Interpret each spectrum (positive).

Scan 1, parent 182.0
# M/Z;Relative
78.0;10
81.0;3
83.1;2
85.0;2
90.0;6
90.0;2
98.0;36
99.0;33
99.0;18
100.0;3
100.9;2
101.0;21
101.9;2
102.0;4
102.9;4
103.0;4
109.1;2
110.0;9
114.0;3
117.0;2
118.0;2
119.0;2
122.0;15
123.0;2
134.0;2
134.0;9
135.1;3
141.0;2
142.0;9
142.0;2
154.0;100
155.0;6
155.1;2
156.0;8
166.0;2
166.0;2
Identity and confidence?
Reads as inorganic or metal-containing ion. Confidence 0.80. Elutes at 5.0 min.

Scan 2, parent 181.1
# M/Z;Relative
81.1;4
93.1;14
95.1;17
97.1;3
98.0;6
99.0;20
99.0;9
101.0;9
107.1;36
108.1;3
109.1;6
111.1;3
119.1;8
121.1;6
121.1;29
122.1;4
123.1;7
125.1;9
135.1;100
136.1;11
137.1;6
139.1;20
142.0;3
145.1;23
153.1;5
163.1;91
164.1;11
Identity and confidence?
Best ion formula, uncertain: C10H17N2O+. Another ion of the same compound would help confirm this. Elutes at 5.2 min.

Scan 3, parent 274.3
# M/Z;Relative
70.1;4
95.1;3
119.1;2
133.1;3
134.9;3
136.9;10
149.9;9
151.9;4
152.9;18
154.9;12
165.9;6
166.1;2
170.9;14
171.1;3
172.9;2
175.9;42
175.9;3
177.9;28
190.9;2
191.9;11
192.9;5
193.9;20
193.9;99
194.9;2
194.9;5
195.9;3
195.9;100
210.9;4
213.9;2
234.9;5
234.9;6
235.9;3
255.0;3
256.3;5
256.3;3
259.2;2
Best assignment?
Reads as inorganic or metal-containing ion. Confidence 0.80. Elutes at 5.4 min.

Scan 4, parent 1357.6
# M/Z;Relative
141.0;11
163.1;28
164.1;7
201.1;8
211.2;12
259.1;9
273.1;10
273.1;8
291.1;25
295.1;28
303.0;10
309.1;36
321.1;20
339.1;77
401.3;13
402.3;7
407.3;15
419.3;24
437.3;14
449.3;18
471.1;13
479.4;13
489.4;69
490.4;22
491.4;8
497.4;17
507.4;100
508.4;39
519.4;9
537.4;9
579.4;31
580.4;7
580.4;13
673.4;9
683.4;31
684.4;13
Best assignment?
Best ion formula, uncertain: C69H97O27+. Confidence 0.58. Elutes at 5.7 min.
Possible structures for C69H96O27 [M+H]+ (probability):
  CC(=O)OCC12C(O)CC3(C)C(=CCC4C5(C)CCC(OC6OC(C(=O)O)C(O)C(OC7OC(CO)C(O)C7O)C6OC6OC(CO)C(O)C(O)C6O)C(C)(C)C5CCC43C)C1CC(C)(C)C(OC1OC(C)C(OC(=O)c3ccccc3)C(OC(=O)c3ccccc3)C1O)C2O: 0.20
  CC(=O)OCC12C(O)CC3(C)C(=CCC4C5(C)CCC(OC6OC(C(=O)O)C(O)C(OC7OCC(O)C(O)C7O)C6OC6OC(CO)C(O)C(O)C6O)C(C)(C)C5CCC43C)C1CC(C)(C)C(OC1OC(C)C(OC(=O)c3ccccc3)C(OC(=O)c3ccccc3)C1O)C2O: 0.10
  CC(=O)OC1C(OC2OC(C)C(OC(=O)c3ccccc3)C(OC(=O)c3ccccc3)C2O)C(C)(C)CC2C3=CCC4C5(C)CCC(OC6OC(C(=O)O)C(O)C(OC7OC(CO)C(O)C7O)C6OC6OC(CO)C(O)C(O)C6O)C(C)(C)C5CCC4(C)C3(C)CC(O)C21CO: 0.03
  not listed: 0.67

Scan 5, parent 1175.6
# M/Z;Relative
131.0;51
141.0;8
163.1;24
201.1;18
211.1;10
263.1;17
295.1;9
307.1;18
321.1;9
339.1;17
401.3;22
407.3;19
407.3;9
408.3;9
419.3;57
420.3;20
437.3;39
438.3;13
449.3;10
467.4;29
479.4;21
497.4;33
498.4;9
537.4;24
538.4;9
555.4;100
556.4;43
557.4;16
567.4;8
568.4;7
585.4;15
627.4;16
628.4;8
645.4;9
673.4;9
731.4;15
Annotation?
Ion C61H91O22+, likely [M+H]+ of C61H90O22; structure open. Confidence 0.84. Elutes at 6.0 min.

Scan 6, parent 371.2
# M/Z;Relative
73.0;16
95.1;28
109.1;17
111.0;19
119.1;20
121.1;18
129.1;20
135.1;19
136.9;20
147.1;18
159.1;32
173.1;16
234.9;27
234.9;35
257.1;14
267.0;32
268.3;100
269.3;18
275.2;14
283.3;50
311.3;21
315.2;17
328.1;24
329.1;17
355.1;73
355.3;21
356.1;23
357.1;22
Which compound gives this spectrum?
Reads as siloxane background ion. This scan alone may not settle the call. Confidence 0.93. Elutes at 8.5 min.

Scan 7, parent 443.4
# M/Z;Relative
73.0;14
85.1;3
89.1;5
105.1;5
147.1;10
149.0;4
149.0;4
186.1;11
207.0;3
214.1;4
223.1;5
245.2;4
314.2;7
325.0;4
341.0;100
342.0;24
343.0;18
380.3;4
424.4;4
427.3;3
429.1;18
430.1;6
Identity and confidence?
Reads as siloxane background ion. Confidence 0.95. Elutes at 9.3 min.

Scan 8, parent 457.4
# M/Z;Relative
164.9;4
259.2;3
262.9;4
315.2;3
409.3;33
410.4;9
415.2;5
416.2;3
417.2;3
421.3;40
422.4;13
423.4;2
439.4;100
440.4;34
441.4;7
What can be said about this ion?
Ion C30H49O3+, likely [M+H]+ of C30H48O3; structure open. Confidence 0.72. Elutes at 9.8 min.

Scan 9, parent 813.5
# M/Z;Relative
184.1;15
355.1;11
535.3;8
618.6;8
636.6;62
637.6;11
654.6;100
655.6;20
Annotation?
Reads as siloxane background ion. This scan alone may not settle the call. Confidence 0.93. Elutes at 10.1 min.

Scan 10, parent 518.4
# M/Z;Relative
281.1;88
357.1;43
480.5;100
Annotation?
Reads as siloxane background ion. This scan alone may not settle the call. Confidence 0.93. Elutes at 10.4 min.

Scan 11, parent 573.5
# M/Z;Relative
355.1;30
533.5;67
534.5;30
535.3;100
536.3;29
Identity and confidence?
Reads as siloxane background ion. This scan alone may not settle the call. Confidence 0.93. Elutes at 10.8 min.

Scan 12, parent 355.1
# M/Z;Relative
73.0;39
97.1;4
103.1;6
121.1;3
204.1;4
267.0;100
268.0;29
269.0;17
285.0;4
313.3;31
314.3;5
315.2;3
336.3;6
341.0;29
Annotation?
Reads as siloxane background ion. Confidence 0.95. Elutes at 11.1 min.

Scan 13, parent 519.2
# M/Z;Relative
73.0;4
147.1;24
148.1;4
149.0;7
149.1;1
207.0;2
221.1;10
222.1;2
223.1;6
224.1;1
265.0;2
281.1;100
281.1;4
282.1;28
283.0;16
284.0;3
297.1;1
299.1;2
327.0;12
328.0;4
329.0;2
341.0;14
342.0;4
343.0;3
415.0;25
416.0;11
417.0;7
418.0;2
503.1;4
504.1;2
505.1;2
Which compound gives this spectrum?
Reads as siloxane background ion. Confidence 0.95. Elutes at 11.4 min.

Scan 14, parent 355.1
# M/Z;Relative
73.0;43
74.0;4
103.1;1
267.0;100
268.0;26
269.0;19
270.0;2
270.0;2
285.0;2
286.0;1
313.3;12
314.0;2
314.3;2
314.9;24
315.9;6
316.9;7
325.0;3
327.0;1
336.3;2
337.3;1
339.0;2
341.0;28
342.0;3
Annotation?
Reads as siloxane background ion. Confidence 0.95. Elutes at 11.4 min.

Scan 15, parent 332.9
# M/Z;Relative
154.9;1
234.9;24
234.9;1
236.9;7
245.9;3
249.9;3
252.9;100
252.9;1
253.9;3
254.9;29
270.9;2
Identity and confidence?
Reads as inorganic or metal-containing ion. Confidence 0.80. Elutes at 11.6 min.

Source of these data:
Species: Camellia sinensis
Material: green tea
Study: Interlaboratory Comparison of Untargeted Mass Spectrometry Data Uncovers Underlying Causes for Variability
Tags: natural products, green tea, comparison
